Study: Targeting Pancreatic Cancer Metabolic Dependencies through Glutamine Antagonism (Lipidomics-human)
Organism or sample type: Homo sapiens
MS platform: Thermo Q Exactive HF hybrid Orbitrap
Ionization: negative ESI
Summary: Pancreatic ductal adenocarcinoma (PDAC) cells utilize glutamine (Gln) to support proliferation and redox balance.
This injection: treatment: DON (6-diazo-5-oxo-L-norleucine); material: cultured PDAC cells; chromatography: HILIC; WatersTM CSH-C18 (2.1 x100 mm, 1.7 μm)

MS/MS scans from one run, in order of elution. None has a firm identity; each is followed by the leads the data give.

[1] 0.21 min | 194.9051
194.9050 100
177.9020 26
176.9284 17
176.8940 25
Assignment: Reads as inorganic or metal-containing ion. A better scan would help confirm this.

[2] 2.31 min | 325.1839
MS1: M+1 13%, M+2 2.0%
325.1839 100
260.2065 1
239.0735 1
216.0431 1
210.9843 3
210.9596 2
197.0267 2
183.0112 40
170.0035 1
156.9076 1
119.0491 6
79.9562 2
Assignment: Ion formula C18H29O3S-; adduct and structure open. A better scan would help confirm this.

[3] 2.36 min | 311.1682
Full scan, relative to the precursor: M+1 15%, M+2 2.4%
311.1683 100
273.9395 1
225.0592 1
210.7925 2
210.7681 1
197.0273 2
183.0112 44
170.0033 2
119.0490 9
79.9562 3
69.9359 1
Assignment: Ion formula C17H27O3S-; adduct and structure open. A better scan would help confirm this.

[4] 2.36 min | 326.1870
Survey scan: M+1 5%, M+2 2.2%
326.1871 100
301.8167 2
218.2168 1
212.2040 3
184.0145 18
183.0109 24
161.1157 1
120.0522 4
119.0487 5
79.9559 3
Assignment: Best ion formula, uncertain: C18H29O3S-. What was isolated is the M+1 isotope of that ion.

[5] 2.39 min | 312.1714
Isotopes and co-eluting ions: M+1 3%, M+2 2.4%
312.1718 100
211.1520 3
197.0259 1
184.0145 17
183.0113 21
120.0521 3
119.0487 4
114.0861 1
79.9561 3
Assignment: Ion formula C17H27O3S-; adduct and structure open. What was isolated is the M+1 isotope of that ion.

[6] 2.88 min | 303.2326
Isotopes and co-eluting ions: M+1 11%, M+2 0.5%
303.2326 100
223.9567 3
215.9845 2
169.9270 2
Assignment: Best ion formula, uncertain: C20H31O2-.

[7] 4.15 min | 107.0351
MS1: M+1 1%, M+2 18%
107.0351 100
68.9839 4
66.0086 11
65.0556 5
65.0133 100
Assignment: Best ion formula, uncertain: C3H7O4-. Much of the strong signal is not assigned to this ion.

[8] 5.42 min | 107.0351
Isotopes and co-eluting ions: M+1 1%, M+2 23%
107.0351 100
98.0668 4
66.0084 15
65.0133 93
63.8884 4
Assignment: Best ion formula, uncertain: C3H7O4-. A better scan would help confirm this. Much of the strong signal is not assigned to this ion.

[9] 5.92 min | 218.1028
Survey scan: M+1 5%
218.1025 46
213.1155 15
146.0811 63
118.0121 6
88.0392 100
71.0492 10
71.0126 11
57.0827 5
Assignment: [M-H]- of C9H17NO5: pantothenic acid, CC(C)(CO)C(O)C(=O)NCCC(=O)O.

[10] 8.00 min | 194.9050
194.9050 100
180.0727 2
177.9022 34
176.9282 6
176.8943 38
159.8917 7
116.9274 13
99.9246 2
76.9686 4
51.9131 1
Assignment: Reads as inorganic or metal-containing ion.

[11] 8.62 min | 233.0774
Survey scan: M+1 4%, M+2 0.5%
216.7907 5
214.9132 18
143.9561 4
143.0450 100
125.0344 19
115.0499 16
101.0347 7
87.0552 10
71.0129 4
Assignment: Best ion formula, uncertain: C8H13N2O6-. This spectrum alone may not be enough to confirm it.

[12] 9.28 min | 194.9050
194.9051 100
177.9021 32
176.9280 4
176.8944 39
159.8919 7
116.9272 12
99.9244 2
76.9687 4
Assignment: Reads as inorganic or metal-containing ion.

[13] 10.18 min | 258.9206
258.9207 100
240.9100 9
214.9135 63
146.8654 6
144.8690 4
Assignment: Reads as inorganic or metal-containing ion.

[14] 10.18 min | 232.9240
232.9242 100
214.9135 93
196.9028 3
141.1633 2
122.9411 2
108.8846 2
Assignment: Reads as inorganic or metal-containing ion.

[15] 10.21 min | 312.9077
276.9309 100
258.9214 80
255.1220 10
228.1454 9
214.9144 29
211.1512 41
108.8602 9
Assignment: Probably not a sample metabolite as such: silver adduct ion, AgC8H4N3O2S-.

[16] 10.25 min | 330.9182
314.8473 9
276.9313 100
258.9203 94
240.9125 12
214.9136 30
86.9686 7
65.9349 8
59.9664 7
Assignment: Reads as inorganic or metal-containing ion.

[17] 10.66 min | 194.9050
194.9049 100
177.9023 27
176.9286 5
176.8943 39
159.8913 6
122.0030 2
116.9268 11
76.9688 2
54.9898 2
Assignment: Reads as inorganic or metal-containing ion.

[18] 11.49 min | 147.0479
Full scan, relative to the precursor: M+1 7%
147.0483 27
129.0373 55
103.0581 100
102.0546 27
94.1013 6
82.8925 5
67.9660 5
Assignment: Mass differences fit H2O to 129.0373, CO2 to 103.0581.

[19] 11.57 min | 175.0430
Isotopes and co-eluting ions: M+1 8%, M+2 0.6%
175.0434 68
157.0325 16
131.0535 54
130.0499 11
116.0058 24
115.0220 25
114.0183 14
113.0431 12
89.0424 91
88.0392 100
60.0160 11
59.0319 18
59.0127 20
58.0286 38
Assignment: Mass differences fit H2O to 157.0325, CO2 to 131.0535, C2H4O2 to 115.0220, C3H2O3 to 89.0424.

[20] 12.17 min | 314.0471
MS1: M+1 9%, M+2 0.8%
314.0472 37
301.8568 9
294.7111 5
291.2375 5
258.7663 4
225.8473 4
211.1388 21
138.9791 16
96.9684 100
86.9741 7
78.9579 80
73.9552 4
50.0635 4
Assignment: Reads as inorganic or metal-containing ion.

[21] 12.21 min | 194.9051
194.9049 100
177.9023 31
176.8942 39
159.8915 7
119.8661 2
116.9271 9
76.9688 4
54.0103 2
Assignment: Reads as inorganic or metal-containing ion.

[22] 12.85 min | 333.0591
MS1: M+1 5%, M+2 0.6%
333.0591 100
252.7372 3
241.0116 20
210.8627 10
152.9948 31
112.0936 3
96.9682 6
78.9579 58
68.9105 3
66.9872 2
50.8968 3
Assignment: Ion formula C9H18O11P-; adduct and structure open. A better scan would help confirm this.

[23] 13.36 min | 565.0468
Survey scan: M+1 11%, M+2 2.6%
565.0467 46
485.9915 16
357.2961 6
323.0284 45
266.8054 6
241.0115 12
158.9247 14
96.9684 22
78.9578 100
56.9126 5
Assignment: Ion formula C15H23N2O17P2-; adduct and structure open. A better scan would help confirm this.

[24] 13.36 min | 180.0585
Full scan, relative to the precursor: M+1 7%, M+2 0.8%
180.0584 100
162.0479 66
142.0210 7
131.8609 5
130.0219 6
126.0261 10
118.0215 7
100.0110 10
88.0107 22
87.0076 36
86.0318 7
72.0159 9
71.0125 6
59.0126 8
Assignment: Mass differences fit H2O to 162.0479, 3 H2O to 126.0261.

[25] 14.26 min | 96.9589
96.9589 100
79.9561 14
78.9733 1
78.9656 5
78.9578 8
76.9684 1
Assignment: Reads as inorganic or metal-containing ion.

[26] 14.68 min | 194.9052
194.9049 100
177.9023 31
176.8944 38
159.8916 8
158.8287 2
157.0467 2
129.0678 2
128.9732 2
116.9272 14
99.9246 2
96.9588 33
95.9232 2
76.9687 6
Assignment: Reads as inorganic or metal-containing ion.

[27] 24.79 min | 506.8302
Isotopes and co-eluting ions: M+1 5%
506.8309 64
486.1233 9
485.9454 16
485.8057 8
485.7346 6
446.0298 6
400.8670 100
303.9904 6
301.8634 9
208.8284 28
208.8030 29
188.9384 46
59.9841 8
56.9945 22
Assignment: Reads as inorganic or metal-containing ion.

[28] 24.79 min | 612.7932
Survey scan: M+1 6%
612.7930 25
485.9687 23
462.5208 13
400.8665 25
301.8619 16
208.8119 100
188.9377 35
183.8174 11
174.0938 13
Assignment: Reads as inorganic or metal-containing ion.

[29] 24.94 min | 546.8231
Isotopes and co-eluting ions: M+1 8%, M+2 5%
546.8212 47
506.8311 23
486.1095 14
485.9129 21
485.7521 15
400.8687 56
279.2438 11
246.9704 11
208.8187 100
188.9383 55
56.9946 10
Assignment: Reads as inorganic or metal-containing ion.

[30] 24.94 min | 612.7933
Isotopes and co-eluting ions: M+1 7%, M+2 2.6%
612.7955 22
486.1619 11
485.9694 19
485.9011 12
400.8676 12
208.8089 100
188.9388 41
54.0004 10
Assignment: Reads as inorganic or metal-containing ion.
